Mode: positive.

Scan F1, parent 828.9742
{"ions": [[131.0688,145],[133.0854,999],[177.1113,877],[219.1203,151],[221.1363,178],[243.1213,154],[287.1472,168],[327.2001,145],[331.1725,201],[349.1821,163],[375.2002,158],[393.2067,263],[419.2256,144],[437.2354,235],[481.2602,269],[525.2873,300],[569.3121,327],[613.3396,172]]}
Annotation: Formula: undetermined. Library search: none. Elutes at 5.3 min.

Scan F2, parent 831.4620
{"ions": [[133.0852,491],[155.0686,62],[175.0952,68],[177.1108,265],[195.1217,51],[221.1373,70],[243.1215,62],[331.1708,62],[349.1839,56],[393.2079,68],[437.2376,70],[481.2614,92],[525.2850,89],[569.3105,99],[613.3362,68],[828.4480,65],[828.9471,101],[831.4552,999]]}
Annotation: Formula: undetermined. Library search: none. Elutes at 5.3 min.

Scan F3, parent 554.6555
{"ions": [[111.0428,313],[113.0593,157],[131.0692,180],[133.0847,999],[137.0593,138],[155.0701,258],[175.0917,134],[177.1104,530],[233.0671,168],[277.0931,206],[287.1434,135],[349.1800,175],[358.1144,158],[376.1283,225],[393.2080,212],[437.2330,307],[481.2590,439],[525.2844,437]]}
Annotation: By mass alone: 155.0701 C8H11O3+. Formula: undetermined. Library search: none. Elutes at 5.3 min.

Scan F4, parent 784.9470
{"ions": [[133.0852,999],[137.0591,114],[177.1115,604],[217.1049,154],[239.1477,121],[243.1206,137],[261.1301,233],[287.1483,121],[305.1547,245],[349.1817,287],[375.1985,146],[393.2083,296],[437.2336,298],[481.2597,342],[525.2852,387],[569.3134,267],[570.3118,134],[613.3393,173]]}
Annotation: Formula: undetermined. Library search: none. Elutes at 5.2 min.

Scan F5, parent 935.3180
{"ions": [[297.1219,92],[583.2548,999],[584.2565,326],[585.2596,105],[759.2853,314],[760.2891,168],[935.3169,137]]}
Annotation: Best ion formula, uncertain: C45H51N4O18+. Elutes at 6.0 min.

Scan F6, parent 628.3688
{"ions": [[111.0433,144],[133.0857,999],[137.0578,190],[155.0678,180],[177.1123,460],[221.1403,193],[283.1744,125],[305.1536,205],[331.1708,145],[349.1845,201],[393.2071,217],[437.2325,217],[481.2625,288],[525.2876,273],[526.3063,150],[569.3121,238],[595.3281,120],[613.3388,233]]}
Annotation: By mass alone: 133.0857 C6H13O3+. Formula: undetermined. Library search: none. Elutes at 5.4 min.

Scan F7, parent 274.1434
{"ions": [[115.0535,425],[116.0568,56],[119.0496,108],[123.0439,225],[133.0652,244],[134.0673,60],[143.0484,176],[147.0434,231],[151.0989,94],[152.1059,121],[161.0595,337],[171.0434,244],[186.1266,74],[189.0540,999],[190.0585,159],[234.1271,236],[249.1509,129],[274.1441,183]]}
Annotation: Tentatively O=C(C=CC=Cc1ccc(O)c(O)c1)N1CCCCC1 (C16H19NO3, [M+H]+). Elutes at 5.6 min.
Chance of each structure for C16H19NO3 [M+H]+: O=C(C=CC=Cc1ccc(O)c(O)c1)N1CCCCC1: 64%; O=C(C=CC=Cc1cccc(O)c1O)N1CCCCC1 (in silico): 3%; not listed: 33%
Annotated peaks: 274.1441 = precursor; 189.0540 = C11H9O3+ (loss of C5H11N); 186.1266 = C13H16N+ (loss of C3H4O3); 171.0434 = C11H7O2+ (loss of C5H13NO); 161.0595 = C10H9O2+ (loss of C6H11NO); 152.1059 = C9H14NO+ (loss of C7H6O2); 147.0434 = C9H7O2+ (loss of C7H13NO); 143.0484 = C10H7O+ (loss of C6H13NO2); 133.0652 = C9H9O+ (loss of C7H11NO2); 123.0439 = C7H7O2+ (loss of C9H13NO); 119.0496 = C8H7O+ (loss of C8H13NO2); 115.0535 = C9H7+ (loss of C7H13NO3)

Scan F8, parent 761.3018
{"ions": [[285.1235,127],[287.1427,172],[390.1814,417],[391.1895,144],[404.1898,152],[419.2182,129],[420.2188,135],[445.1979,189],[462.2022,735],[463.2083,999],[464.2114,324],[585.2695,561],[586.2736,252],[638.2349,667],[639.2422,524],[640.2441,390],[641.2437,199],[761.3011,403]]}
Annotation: Best ion formula, uncertain: C39H45N4O12+. This scan alone may not settle the call. Elutes at 5.7 min.
Chance of each structure for C39H44N4O12 [M+H]+: Bilirubin glucuronide, C=CC1=C(C)C(=Cc2[nH]c(Cc3[nH]c(C=C4NC(=O)C(C)=C4C=C)c(C)c3CCC(=O)O)c(CCC(=O)OC3OC(C(=O)O)C(O)C(O)C3O)c2C)NC1=O: 17%; mono(glucosyluronic acid)bilirubin, C=CC1=C(C)C(=Cc2[nH]c(Cc3[nH]c(C=C4NC(=O)C(C)=C4C=C)c(C)c3CCC(=O)OC3OC(C(=O)O)C(O)C(O)C3O)c(CCC(=O)O)c2C)NC1=O: 9%; C=CC1=C(C)C(=Cc2[nH]c(Cc3[nH]c(C=C4NC(=O)C(C)=C4C=C)c(C)c3CCC(=O)O)c(CCC(=O)OC3C(O)OC(C(=O)O)C(O)C3O)c2C)NC1=O: 4%; C=CC1=C(C)C(=CC2=NC(Cc3[nH]c(C=C4NC(=O)C(C)=C4C=C)c(C)c3CCC(=O)OC3OC(C(=O)O)C(O)C(O)C3O)C(CCC(=O)O)=C2C)NC1=O: 3%; not listed: 67%
Annotated peaks: 761.3011 = precursor; 641.2437 = C31H37N4O11+ (loss of C8H8O); 585.2695 = C33H37N4O6+ (loss of C6H8O6); 462.2022 = C26H28N3O5+; 419.2182 = C22H31N2O6+; 404.1898 = C18H30NO9+; 390.1814 = C23H24N3O3+; 285.1235 = C16H17N2O3+

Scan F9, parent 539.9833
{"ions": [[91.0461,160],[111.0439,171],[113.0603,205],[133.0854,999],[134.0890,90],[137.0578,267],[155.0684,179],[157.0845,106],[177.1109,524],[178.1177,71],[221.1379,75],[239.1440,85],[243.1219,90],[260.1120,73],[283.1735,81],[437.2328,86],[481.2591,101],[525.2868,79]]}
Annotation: By mass alone: 113.0603 C6H9O2+, 111.0439 C6H7O2+. Formula: undetermined. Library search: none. Elutes at 5.3 min.

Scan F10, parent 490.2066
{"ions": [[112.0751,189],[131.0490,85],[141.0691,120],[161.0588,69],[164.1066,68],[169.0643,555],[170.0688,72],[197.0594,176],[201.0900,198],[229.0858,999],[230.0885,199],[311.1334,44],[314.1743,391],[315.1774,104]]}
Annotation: C25H32NO9+; most likely C25H31NO9 as [M+H]+. No structure assigned. Elutes at 5.6 min.
Chance of each structure for C25H31NO9 [M+H]+: COc1cc(C=CC=CC=CC(=O)N2CCCCC2)ccc1OC1OC(C(=O)O)C(O)C(O)C1O (in silico): 15%; not listed: 85%
Annotated peaks: 314.1743 = C19H24NO3+ (loss of C6H8O6); 311.1334 = C12H23O9+ (loss of C13H9N); 229.0858 = C14H13O3+; 201.0900 = C13H13O2+; 197.0594 = C13H9O2+; 169.0643 = C12H9O+; 164.1066 = C10H14NO+; 161.0588 = C10H9O2+; 141.0691 = C11H9+; 131.0490 = C9H7O+; 112.0751 = C6H10NO+

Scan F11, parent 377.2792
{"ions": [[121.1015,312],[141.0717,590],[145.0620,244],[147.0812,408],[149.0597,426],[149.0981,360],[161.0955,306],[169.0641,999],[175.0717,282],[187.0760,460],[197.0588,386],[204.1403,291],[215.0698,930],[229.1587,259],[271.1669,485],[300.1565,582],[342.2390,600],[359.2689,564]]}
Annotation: Best ion formula, uncertain: C22H37N2O3+. Elutes at 6.0 min.

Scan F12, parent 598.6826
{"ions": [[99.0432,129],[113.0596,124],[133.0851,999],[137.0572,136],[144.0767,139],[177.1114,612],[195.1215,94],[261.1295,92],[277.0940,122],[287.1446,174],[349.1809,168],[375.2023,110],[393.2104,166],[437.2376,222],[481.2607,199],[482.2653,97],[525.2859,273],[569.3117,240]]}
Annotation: By mass alone: 113.0596 C6H9O2+. Formula: undetermined. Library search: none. Elutes at 5.4 min.

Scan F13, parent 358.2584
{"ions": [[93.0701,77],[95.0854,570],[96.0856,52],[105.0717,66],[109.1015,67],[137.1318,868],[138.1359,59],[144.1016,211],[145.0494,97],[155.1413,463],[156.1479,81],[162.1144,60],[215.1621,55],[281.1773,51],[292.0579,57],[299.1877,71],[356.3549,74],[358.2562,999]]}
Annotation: Best ion formula, uncertain: C19H36NO5+. Elutes at 6.0 min.
Annotated peaks: 358.2562 = precursor; 145.0494 = C6H9O4+; 144.1016 = C7H14NO2+; 137.1318 = C10H17+; 109.1015 = C8H13+; 95.0854 = C7H11+; 93.0701 = C7H9+

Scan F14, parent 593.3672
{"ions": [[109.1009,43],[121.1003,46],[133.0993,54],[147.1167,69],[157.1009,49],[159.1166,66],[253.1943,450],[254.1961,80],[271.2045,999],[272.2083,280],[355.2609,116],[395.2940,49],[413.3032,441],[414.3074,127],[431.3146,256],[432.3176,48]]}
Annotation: [M+H]+ of C33H52O9; a weak lead is CC1C2C(CC3C4CC=C5CC(O)CCC5(C)C4CCC32C)OC12CCC(C)(COC1OC(CO)C(O)C(O)C1O)O2 or something close to it. Likely class: Steroids and steroid derivatives. Elutes at 5.8 min.
Annotated peaks: 431.3146 = C27H43O4+ (loss of C6H10O5); 413.3032 = C27H41O3+ (loss of C6H12O6); 395.2940 = C27H39O2+ (loss of C6H14O7); 355.2609 = C24H35O2+; 271.2045 = C19H27O+; 253.1943 = C19H25+; 159.1166 = C12H15+; 157.1009 = C12H13+; 147.1167 = C11H15+; 121.1003 = C9H13+; 109.1009 = C8H13+

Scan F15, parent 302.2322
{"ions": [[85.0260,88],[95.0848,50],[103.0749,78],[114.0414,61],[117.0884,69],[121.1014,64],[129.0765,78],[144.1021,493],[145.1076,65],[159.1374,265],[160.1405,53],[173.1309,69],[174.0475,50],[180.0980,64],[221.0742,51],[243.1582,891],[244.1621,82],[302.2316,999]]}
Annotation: Tentatively the lipid CAR 9:0 (C16H31NO4, [M+H]+). This scan alone may not settle the call. Elutes at 5.6 min.
Annotated peaks: 302.2316 = precursor; 243.1582 = C13H23O4+ (loss of C3H9N); 159.1374 = C9H19O2+ (loss of C7H13NO2); 144.1021 = C7H14NO2+ (loss of C9H18O2); 121.1014 = C9H13+ (loss of C7H19NO4); 103.0749 = C5H11O2+ (loss of C11H21NO2); 95.0848 = C7H11+

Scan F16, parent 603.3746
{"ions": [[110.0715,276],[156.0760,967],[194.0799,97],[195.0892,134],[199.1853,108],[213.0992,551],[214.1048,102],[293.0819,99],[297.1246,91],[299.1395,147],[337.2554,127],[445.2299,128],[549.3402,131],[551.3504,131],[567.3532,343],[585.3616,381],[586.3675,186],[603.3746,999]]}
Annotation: Best ion formula, uncertain: C32H51N4O7+. Elutes at 5.7 min.
Annotated peaks: 603.3746 = precursor; 585.3616 = C32H49N4O6+ (loss of H2O); 567.3532 = C32H47N4O5+ (loss of 2 H2O); 445.2299 = C24H33N2O6+ (loss of C8H18N2O); 299.1395 = C17H19N2O3+; 213.0992 = C10H15NO4+•; 195.0892 = C10H13NO3+•; 194.0799 = C10H12NO3+; 156.0760 = C6H10N3O2+; 110.0715 = C5H8N3+

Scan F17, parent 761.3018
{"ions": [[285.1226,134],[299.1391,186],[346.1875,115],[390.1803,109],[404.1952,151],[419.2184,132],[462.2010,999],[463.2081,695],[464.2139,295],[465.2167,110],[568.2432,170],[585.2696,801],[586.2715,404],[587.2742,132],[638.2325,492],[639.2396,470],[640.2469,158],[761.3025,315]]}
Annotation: Best ion formula, uncertain: C39H45N4O12+. This scan alone may not settle the call. Elutes at 5.8 min.
Chance of each structure for C39H44N4O12 [M+H]+: Bilirubin glucuronide, C=CC1=C(C)C(=Cc2[nH]c(Cc3[nH]c(C=C4NC(=O)C(C)=C4C=C)c(C)c3CCC(=O)O)c(CCC(=O)OC3OC(C(=O)O)C(O)C(O)C3O)c2C)NC1=O: 17%; mono(glucosyluronic acid)bilirubin, C=CC1=C(C)C(=Cc2[nH]c(Cc3[nH]c(C=C4NC(=O)C(C)=C4C=C)c(C)c3CCC(=O)OC3OC(C(=O)O)C(O)C(O)C3O)c(CCC(=O)O)c2C)NC1=O: 9%; C=CC1=C(C)C(=Cc2[nH]c(Cc3[nH]c(C=C4NC(=O)C(C)=C4C=C)c(C)c3CCC(=O)O)c(CCC(=O)OC3C(O)OC(C(=O)O)C(O)C3O)c2C)NC1=O: 4%; C=CC1=C(C)C(=CC2=NC(Cc3[nH]c(C=C4NC(=O)C(C)=C4C=C)c(C)c3CCC(=O)OC3OC(C(=O)O)C(O)C(O)C3O)C(CCC(=O)O)=C2C)NC1=O: 3%; not listed: 67%
Annotated peaks: 761.3025 = precursor; 640.2469 = C32H38N3O11+ (loss of C7H7NO); 639.2396 = C34H39O12+ (loss of C5H6N4); 638.2325 = C32H36N3O11+ (loss of C7H9NO); 585.2696 = C33H37N4O6+ (loss of C6H8O6); 568.2432 = C33H34N3O6+ (loss of C6H11NO6); 462.2010 = C26H28N3O5+; 419.2184 = C22H31N2O6+; 404.1952 = C24H26N3O3+; 390.1803 = C23H24N3O3+; 346.1875 = C19H26N2O4+•; 299.1391 = C17H19N2O3+; 285.1226 = C16H17N2O3+

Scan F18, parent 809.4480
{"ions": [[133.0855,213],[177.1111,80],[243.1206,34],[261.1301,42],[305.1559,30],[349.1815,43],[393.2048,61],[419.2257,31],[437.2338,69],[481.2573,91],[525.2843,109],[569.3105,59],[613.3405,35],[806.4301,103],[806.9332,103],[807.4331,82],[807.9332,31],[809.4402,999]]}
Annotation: Formula: undetermined. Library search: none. Elutes at 5.2 min.

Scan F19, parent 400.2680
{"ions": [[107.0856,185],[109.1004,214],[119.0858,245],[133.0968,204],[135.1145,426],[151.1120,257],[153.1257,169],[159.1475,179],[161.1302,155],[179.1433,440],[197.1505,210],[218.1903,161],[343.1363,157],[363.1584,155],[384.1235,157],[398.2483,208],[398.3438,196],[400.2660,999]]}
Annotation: Best ion formula, uncertain: C21H38NO6+. Much of the strong signal is not assigned to this ion. Elutes at 5.6 min.

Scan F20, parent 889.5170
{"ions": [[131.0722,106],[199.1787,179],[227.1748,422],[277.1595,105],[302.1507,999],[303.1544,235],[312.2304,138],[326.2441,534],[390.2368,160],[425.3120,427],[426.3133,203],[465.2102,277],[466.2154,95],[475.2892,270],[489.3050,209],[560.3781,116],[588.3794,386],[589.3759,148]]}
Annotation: [M+H]+ of C47H68N8O9; a weak lead is CC(C)CC(N)C(=O)NC(CC(C)C)C(=O)NC(C(=O)NC(C(=O)NC(Cc1ccc(O)cc1)C(=O)N1CCCC1C(=O)NC(Cc1c[nH]c2ccccc12)C(=O)O)C(C)C)C(C)C or something close to it. Likely class: Polypeptides. Elutes at 5.8 min.
Chance of each structure for C47H68N8O9 [M+H]+: CC(C)CC(N)C(=O)NC(CC(C)C)C(=O)NC(C(=O)NC(C(=O)NC(Cc1ccc(O)cc1)C(=O)N1CCCC1C(=O)NC(Cc1c[nH]c2ccccc12)C(=O)O)C(C)C)C(C)C: 64%; not listed: 36%
Annotated peaks: 390.2368 = C21H32N3O4+; 326.2441 = C17H32N3O3+; 312.2304 = C21H30NO+; 277.1595 = C20H21O+; 227.1748 = C12H23N2O2+; 131.0722 = C9H9N+•

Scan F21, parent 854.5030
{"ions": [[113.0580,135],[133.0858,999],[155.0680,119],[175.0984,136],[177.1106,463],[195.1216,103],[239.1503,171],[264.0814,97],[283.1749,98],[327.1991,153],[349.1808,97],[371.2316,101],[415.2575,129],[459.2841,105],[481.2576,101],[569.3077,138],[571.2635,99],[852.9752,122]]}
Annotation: Best ion formula, uncertain: C48H72NO12+. Elutes at 5.6 min.
Annotated peaks: 569.3077 = C33H45O8+; 481.2576 = C29H37O6+; 459.2841 = C23H41NO8+•; 415.2575 = C21H37NO7+•; 349.1808 = C23H25O3+; 327.1991 = C14H31O8+; 283.1749 = C12H27O7+; 239.1503 = C13H21NO3+•; 195.1216 = C8H19O5+; 175.0984 = C11H13NO+•

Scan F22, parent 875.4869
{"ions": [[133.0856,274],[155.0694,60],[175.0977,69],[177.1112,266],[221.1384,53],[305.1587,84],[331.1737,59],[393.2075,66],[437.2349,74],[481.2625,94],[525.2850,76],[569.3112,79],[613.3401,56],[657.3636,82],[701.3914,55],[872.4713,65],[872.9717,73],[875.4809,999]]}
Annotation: Formula: undetermined. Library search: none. Elutes at 5.4 min.

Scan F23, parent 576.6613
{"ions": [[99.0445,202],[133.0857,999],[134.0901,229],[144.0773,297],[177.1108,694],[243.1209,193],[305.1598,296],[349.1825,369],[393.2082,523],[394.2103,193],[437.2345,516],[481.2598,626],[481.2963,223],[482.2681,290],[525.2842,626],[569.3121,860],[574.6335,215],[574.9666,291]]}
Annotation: By mass alone: 133.0857 C6H13O3+, 99.0445 C5H7O2+. Formula: undetermined. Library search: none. Elutes at 5.4 min.

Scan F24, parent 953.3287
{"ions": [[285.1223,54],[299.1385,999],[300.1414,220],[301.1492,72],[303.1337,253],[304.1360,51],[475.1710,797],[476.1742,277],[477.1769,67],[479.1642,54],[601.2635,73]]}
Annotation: C45H53N4O19+; most likely C45H52N4O19 as [M+H]+. No structure assigned. Elutes at 5.9 min.
Annotated peaks: 475.1710 = C23H27N2O9+; 303.1337 = C16H19N2O4+; 299.1385 = C17H19N2O3+; 285.1223 = C16H17N2O3+

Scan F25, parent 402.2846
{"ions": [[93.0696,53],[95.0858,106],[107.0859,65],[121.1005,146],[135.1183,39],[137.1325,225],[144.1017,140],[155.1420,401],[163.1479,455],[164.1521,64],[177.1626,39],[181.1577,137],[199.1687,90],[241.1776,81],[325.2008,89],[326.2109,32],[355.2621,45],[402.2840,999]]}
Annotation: C21H40NO6+; most likely C21H39NO6 as [M+H]+. No structure assigned. Elutes at 6.0 min.
Annotated peaks: 402.2840 = precursor; 325.2008 = C18H29O5+ (loss of C3H11NO); 199.1687 = C12H23O2+; 181.1577 = C12H21O+; 177.1626 = C13H21+; 163.1479 = C12H19+; 155.1420 = C10H19O+; 144.1017 = C7H14NO2+; 137.1325 = C10H17+; 121.1005 = C9H13+; 107.0859 = C8H11+; 95.0858 = C7H11+; 93.0696 = C7H9+

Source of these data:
The study covers: Homo sapiens, Rattus norvegicus
Instrument: maXis
Preparation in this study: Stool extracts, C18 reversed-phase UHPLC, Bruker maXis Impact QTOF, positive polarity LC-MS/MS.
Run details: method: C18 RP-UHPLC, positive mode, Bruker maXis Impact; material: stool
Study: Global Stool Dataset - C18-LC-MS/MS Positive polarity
